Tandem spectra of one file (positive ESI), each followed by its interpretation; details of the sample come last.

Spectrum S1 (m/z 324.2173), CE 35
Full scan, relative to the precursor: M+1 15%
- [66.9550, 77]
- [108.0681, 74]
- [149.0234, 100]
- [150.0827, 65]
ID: Best ion formula, uncertain: C18H30NO4+. Some main peaks are unassigned, so the spectrum may be mixed. RT 14.6 min.

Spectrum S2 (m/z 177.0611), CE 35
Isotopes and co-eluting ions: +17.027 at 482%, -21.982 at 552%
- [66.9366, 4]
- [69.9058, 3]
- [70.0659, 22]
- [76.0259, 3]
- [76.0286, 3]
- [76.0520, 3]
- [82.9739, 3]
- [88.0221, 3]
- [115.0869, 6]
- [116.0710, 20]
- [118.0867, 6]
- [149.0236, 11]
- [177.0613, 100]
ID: Not annotated. RT 14.6 min.

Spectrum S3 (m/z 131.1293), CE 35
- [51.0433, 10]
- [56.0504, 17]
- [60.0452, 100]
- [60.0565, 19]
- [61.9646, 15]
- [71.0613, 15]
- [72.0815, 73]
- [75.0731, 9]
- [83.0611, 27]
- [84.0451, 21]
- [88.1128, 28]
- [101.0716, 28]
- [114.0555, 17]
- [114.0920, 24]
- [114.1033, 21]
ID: Ion C5H15N4+, likely [M+H]+ of C5H14N4; structure open. The spectrum may be mixed. RT 14.7 min.

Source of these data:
Sample origin: Bacteroides thetaiotaomicron
Acquired on: Thermo Q-Exactive HF
Study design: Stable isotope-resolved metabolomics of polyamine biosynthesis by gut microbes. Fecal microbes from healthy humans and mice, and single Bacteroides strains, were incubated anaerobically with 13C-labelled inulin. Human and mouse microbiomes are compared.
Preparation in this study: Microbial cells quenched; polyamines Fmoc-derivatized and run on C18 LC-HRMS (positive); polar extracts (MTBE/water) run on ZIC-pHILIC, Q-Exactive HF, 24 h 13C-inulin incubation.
Time: 24 h
Treatment: 13C-labelled inulin tracer
Material: microbial cells
Method: HILIC-HRMS
Strain: ATCC 29148
Dataset: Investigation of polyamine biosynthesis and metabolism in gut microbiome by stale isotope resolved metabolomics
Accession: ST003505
